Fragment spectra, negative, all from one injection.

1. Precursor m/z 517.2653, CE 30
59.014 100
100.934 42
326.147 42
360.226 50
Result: Ion formula probably C25H41O11-. Another ion of the same compound would help confirm this. The spectrum may be mixed. RT = 13.4 min

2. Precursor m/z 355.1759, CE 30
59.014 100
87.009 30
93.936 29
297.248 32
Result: Ion formula probably C18H27O7-. The spectrum may be mixed. RT = 13.4 min

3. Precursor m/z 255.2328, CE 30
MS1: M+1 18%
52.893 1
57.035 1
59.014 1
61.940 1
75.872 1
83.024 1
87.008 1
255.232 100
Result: Main product ions: 59.014 C2H3O2-, 57.035 C3H5O-. Ion formula probably C16H31O2-. Possibly formed in the source. RT = 13.4 min

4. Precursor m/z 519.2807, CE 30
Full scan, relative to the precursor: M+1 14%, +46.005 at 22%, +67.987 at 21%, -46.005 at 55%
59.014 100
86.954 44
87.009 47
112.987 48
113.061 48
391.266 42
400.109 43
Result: Ion formula probably C25H43O11-. Another ion of the same compound would help confirm this. RT = 13.4 min

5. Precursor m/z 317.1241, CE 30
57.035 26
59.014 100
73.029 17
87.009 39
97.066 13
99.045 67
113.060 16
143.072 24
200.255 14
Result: Ion formula probably C14H21O8-. The spectrum may be mixed. RT = 13.4 min

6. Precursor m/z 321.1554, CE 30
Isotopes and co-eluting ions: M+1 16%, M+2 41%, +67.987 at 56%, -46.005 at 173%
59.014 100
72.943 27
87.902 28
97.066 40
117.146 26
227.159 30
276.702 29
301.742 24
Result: The ion is C14H25O8-. A better scan would help confirm this. Some main peaks are unassigned, so the spectrum may be mixed. RT = 13.4 min

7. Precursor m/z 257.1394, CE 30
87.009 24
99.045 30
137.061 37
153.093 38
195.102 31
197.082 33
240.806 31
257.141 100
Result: Ion formula probably C13H21O5-. The spectrum may be mixed. RT = 13.4 min

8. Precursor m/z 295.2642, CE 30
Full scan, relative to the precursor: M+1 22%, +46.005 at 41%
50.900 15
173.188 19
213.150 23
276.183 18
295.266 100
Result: The ion is C19H35O2-. A better scan would help confirm this. RT = 13.4 min

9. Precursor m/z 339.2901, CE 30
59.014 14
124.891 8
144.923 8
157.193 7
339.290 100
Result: Ion formula probably C21H39O3-. The spectrum may be mixed. RT = 13.4 min

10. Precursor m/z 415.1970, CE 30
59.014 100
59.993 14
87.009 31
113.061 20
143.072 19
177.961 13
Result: Ion formula probably C20H31O9-. The spectrum may be mixed. RT = 13.4 min

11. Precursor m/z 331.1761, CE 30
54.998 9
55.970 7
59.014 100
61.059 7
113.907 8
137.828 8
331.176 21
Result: The ion is C16H27O7-. A better scan would help confirm this. The spectrum may be mixed. RT = 13.4 min

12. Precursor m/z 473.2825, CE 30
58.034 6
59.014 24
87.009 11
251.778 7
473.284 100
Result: Ion formula probably C29H42ClO3-. Another ion of the same compound would help confirm this. The spectrum may be mixed. RT = 13.4 min

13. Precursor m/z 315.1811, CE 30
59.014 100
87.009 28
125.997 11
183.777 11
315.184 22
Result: Fragment formulas: 87.009 C3H3O3-, 59.014 C2H3O2-. Ion formula probably C16H27O6-. The spectrum may be mixed. RT = 13.4 min

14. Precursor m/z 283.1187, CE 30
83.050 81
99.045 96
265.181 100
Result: Ion formula probably C14H19O6-. A better scan would help confirm this. The spectrum may be mixed. RT = 13.4 min

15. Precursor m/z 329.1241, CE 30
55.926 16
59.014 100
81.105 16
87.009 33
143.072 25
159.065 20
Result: Ion formula probably C15H21O8-. A better scan would help confirm this. The spectrum may be mixed. RT = 13.4 min

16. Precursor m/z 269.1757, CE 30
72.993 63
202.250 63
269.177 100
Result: Ion formula probably C15H25O4-. A better scan would help confirm this. The spectrum may be mixed. RT = 13.4 min

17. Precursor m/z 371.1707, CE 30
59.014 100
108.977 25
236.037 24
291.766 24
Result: Ion formula probably C18H27O8-. The spectrum may be mixed. RT = 13.4 min

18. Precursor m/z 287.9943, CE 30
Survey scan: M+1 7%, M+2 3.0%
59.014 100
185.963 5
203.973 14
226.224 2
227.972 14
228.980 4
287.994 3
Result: Ranked ion formulas (unconfirmed): C6H11NO8PS- (68% of fragment height); C8H8N3O5P2- (68% of fragment height). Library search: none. RT = 13.4 min

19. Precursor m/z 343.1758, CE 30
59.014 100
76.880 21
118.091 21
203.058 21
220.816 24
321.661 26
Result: Ion formula probably C17H27O7-. The spectrum may be mixed. RT = 13.4 min

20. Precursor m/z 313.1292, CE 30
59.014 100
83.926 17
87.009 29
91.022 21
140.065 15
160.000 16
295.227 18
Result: Ion formula probably C15H21O7-. A better scan would help confirm this. The spectrum may be mixed. RT = 13.4 min

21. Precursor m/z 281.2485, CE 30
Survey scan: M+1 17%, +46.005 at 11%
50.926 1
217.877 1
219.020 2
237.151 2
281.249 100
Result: Ion formula probably C18H33O2-. A better scan would help confirm this. RT = 13.4 min

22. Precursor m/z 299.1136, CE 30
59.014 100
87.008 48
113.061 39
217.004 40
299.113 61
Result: Ion formula probably C14H19O7-. The spectrum may be mixed. RT = 13.4 min

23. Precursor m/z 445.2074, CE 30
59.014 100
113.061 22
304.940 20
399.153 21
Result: Ion formula probably C21H33O10-. A better scan would help confirm this. The spectrum may be mixed. RT = 13.4 min

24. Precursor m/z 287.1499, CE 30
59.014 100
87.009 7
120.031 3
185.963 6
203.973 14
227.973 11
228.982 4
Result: Ion formula probably C14H23O6-. The spectrum may be mixed. RT = 13.4 min

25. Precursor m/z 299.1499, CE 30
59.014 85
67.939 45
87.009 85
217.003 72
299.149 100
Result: Ion formula probably C15H23O6-. A better scan would help confirm this. The spectrum may be mixed. RT = 13.4 min

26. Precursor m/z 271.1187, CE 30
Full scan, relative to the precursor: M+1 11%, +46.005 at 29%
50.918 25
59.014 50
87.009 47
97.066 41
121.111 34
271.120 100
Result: Ion formula probably C13H19O6-. RT = 13.4 min

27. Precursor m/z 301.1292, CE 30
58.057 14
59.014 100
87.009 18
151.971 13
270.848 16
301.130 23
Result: Ion formula probably C14H21O7-. The spectrum may be mixed. RT = 13.4 min

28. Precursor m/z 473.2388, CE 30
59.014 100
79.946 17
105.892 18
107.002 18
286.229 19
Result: Ion formula probably C23H37O10-. Another ion of the same compound would help confirm this. The spectrum may be mixed. RT = 13.4 min

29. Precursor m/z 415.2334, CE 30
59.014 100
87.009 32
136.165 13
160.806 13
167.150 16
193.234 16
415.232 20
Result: Assigned ions: 87.009 C3H3O3-, 59.014 C2H3O2-. Ion formula probably C21H35O8-. The spectrum may be mixed. RT = 13.4 min

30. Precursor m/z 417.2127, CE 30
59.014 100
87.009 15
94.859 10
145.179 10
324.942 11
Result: Ion formula probably C20H33O9-. The spectrum may be mixed. RT = 13.4 min

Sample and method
Organism or sample type: Caenorhabditis elegans
MS platform: Thermo Orbitrap ID-X Tribrid
Study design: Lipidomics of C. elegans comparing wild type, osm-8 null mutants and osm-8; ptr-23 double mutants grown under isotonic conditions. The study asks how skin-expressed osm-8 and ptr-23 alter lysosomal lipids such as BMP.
Material: whole worms (day 1 adults)
Time: day 1 adult
Method: negative mode lipidomics, C18
Genotype: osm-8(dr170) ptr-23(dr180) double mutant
Medium: NGM plates with OP50, 51 mM NaCl
Dataset: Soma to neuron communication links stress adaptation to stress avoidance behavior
